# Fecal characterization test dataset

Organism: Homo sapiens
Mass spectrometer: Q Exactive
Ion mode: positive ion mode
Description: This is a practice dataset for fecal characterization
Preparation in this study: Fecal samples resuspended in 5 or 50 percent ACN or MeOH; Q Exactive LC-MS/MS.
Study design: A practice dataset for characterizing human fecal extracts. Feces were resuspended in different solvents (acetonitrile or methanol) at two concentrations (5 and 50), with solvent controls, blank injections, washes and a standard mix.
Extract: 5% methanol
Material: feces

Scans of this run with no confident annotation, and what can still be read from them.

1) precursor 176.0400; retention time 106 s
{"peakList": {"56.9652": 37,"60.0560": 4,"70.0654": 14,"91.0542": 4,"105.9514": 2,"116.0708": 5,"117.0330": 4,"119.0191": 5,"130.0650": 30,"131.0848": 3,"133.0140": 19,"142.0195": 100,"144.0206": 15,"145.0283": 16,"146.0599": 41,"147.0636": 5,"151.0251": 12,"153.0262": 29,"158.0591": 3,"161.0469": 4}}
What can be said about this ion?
Low-mass fragments fit 130.0650 C9H8N+. No confident formula. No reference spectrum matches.

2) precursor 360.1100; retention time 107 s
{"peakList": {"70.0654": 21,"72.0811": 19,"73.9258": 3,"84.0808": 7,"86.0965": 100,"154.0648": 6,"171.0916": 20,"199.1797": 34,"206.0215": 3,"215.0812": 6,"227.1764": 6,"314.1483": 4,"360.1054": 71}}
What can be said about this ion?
Low-mass fragments fit 171.0916 C11H11N2+, 86.0965 C5H12N+, 84.0808 C5H10N+, 72.0811 C4H10N+, 70.0654 C4H8N+. No confident formula. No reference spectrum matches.

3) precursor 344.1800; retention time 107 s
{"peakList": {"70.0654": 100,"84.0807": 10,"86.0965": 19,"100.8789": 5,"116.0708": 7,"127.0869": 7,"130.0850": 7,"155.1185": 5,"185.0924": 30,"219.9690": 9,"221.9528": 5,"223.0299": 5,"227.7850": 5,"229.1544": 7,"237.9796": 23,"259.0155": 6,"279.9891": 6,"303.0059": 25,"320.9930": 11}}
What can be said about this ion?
Low-mass fragments fit 127.0869 C6H11N2O+, 116.0708 C5H10NO2+, 86.0965 C5H12N+, 84.0807 C5H10N+, 70.0654 C4H8N+. No confident formula. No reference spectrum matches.

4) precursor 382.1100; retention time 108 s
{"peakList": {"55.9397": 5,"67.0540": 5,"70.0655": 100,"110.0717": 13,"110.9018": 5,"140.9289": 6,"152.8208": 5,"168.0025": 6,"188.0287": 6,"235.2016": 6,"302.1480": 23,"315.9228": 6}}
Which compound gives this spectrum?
Low-mass fragments fit 70.0655 C4H8N+, 67.0540 C5H7+. Candidate ion formulas, none certain: C13H24N3O6S2+ (64% of fragment height). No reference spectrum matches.

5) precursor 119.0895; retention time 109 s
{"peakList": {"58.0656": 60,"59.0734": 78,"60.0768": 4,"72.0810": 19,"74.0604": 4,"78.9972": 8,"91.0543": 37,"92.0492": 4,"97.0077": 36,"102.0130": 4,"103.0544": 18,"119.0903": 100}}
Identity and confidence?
No confident formula. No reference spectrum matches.

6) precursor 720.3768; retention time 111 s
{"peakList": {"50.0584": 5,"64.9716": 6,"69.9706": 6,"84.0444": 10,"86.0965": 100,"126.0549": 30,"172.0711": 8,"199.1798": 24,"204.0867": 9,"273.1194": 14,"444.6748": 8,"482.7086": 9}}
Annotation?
Likely formula C30H53N7O13 ([M+H]+, ion C30H54N7O13+). Class: Polypeptides.
Annotated peaks: 84.0444 = C4H6NO+; 86.0965 = C5H12N+; 126.0549 = C6H8NO2+; 172.0711 = C6H10N3O3+; 199.1798 = C11H23N2O+; 204.0867 = C8H14NO5+; 273.1194 = C10H17N4O5+

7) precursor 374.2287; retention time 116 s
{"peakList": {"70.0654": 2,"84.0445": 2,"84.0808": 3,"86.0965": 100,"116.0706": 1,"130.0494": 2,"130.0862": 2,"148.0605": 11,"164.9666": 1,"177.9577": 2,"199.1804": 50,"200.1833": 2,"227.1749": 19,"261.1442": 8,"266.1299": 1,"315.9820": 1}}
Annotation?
[M+H]+ of C17H31N3O6; a weak lead is Ile-Ile-Glu, CCC(C)C(N)C(=O)NC(C(=O)NC(CCC(=O)O)C(=O)O)C(C)CC or something close to it.
Annotated peaks: 86.0965 = C5H12N+; 148.0605 = C5H10NO4+; 199.1804 = C11H23N2O+; 227.1749 = C12H23N2O2+; 261.1442 = C11H21N2O5+
Ranked candidates for C17H31N3O6 [M+H]+: Ile-Ile-Glu, CCC(C)C(N)C(=O)NC(C(=O)NC(CCC(=O)O)C(=O)O)C(C)CC 0.16; Leu-Leu-Glu, CC(C)CC(N)C(=O)NC(CC(C)C)C(=O)NC(CCC(=O)O)C(=O)O 0.10; Ile-Leu-Glu, CCC(C)C(N)C(=O)NC(CC(C)C)C(=O)NC(CCC(=O)O)C(=O)O 0.07; Leu-Ile-Glu, CCC(C)C(NC(=O)C(N)CC(C)C)C(=O)NC(CCC(=O)O)C(=O)O 0.05; none of these 0.62

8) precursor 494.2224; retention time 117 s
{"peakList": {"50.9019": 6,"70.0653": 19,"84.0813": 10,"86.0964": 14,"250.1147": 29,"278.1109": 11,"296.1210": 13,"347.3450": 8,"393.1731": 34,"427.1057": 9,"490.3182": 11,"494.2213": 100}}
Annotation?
Low-mass fragments fit 86.0964 C5H12N+, 84.0813 C5H10N+, 70.0653 C4H8N+. No confident formula. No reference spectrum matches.

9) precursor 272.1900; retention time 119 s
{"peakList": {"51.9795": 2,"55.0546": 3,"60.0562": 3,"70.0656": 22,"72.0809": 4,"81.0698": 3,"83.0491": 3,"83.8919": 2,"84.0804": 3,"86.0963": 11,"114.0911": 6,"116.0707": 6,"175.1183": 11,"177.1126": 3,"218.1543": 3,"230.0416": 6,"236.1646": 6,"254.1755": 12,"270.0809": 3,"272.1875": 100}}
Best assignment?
Low-mass fragments fit 86.0963 C5H12N+, 84.0804 C5H10N+, 81.0698 C6H9+, 72.0809 C4H10N+, 70.0656 C4H8N+, 55.0546 C4H7+. No confident formula. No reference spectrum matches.

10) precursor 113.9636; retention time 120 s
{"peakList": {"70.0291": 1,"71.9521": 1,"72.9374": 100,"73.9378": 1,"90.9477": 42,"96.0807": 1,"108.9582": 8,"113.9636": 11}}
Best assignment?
Likely iron adduct ion: FeC2H4NO+.

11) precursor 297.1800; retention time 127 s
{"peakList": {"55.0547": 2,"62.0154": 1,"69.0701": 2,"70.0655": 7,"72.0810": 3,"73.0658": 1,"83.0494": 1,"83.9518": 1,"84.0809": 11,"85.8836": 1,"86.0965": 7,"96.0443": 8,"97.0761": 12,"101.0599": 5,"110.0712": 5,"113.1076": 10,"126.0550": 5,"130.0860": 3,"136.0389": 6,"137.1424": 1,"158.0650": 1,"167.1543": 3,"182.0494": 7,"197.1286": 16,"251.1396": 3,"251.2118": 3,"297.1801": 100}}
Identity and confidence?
Ion formula probably C15H25N2O4+. This scan alone may not settle the call.
Annotated peaks: 55.0547 = C4H7+; 69.0701 = C5H9+; 70.0655 = C4H8N+; 72.0810 = C4H10N+; 83.0494 = C5H7O+; 84.0809 = C5H10N+; 86.0965 = C5H12N+; 96.0443 = C5H6NO+; 97.0761 = C5H9N2+; 101.0599 = C5H9O2+; 113.1076 = C6H13N2+; 126.0550 = C6H8NO2+; 130.0860 = C6H12NO2+; 136.0389 = C7H6NO2+; 167.1543 = C10H19N2+; 197.1286 = C10H17N2O2+; 251.1396 = C13H19N2O3+ loss of C2H6O; 297.1801 = precursor

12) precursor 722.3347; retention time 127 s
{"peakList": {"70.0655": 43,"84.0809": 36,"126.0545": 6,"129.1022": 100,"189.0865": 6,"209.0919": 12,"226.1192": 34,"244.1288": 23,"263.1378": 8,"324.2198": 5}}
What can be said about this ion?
Ion formula probably C32H48N7O12+.
Annotated peaks: 70.0655 = C4H8N+; 84.0809 = C5H10N+; 126.0545 = C6H8NO2+; 129.1022 = C6H13N2O+; 189.0865 = C7H13N2O4+; 209.0919 = C10H13N2O3+; 226.1192 = C10H16N3O3+; 244.1288 = C10H18N3O4+

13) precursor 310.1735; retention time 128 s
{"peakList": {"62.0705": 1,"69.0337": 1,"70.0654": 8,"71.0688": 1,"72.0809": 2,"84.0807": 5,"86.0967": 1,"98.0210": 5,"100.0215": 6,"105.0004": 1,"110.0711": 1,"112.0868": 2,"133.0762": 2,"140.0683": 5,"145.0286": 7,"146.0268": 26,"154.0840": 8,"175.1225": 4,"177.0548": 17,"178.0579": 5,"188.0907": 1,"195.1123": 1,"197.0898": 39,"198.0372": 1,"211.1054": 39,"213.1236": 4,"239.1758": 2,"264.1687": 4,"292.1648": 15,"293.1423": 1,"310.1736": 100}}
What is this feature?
Likely formula C13H25N3O4 ([M+Na]+, ion C13H25N3NaO4+). This scan alone may not settle the call.
Annotated peaks: 70.0654 = C4H8N+; 72.0809 = C4H10N+; 84.0807 = C5H10N+; 98.0210 = C2H5NNaO2+; 112.0868 = C5H10N3+; 133.0762 = C8H9N2+; 140.0683 = C5H11NNaO2+; 145.0286 = C9H5O2+; 154.0840 = C6H13NNaO2+; 175.1225 = C11H15N2+; 197.0898 = C7H14N2NaO3+; 211.1054 = C8H16N2NaO3+ loss of C5H9NO; 213.1236 = C10H17N2O3+ loss of C3H8NNaO; 239.1758 = C13H23N2O2+ loss of H2NNaO2; 264.1687 = C12H23N3NaO2+ loss of CH2O2; 310.1736 = precursor

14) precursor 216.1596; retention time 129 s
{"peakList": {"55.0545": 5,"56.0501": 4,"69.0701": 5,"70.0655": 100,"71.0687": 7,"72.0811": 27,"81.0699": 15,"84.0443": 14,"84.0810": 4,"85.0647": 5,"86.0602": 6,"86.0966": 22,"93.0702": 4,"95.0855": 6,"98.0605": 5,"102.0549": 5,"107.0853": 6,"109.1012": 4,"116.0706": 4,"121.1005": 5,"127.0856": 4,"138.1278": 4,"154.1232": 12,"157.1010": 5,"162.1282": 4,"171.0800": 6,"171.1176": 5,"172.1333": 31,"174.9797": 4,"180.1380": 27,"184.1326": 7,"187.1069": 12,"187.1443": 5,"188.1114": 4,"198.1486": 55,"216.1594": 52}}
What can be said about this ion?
Ion formula probably C11H22NO3+. This scan alone may not settle the call.
Annotated peaks: 55.0545 = C4H7+; 69.0701 = C5H9+; 70.0655 = C4H8N+; 72.0811 = C4H10N+; 81.0699 = C6H9+; 84.0443 = C4H6NO+; 85.0647 = C5H9O+; 86.0602 = C4H8NO+; 86.0966 = C5H12N+; 93.0702 = C7H9+; 95.0855 = C7H11+; 98.0605 = C5H8NO+; 102.0549 = C4H8NO2+; 107.0853 = C8H11+; 109.1012 = C8H13+; 121.1005 = C9H13+ loss of C2H9NO3; 154.1232 = C9H16NO+ loss of C2H6O2; 172.1333 = C9H18NO2+ loss of C2H4O; 180.1380 = C11H18NO+ loss of 2 H2O; 184.1326 = C10H18NO2+ loss of CH4O; 198.1486 = C11H20NO2+ loss of H2O; 216.1594 = precursor

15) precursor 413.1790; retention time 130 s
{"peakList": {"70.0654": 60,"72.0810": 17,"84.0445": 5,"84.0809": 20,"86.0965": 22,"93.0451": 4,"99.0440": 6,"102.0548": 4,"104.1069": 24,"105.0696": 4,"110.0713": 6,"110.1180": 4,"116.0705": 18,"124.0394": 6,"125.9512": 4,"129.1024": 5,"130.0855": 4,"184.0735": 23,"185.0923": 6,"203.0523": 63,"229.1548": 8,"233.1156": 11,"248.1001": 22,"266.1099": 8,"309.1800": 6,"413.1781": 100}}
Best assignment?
Neutral losses: C6H12O6 to 233.1156. Low-mass fragments fit 129.1024 C6H13N2O+, 124.0394 C6H6NO2+, 116.0705 C5H10NO2+, 110.0713 C5H8N3+, 105.0696 C8H9+, 104.1069 C5H14NO+, 102.0548 C4H8NO2+, 99.0440 C5H7O2+, 93.0451 C5H5N2+, 86.0965 C5H12N+, 84.0809 C5H10N+, 84.0445 C4H6NO+, 72.0810 C4H10N+, 70.0654 C4H8N+. No confident formula. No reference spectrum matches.

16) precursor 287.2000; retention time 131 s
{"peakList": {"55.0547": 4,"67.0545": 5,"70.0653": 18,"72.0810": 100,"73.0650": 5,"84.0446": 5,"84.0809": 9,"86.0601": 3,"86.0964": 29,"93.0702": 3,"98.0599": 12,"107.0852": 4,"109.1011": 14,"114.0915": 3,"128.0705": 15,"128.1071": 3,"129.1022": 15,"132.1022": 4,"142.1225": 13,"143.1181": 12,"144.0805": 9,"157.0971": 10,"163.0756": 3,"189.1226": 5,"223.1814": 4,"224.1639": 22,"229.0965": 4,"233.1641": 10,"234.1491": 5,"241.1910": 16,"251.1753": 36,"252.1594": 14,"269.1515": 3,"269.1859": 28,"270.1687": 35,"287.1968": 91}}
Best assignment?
Low-mass fragments fit 109.1011 C8H13+, 86.0964 C5H12N+, 84.0809 C5H10N+, 84.0446 C4H6NO+, 73.0650 C4H9O+, 72.0810 C4H10N+, 70.0653 C4H8N+. No confident formula. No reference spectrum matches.
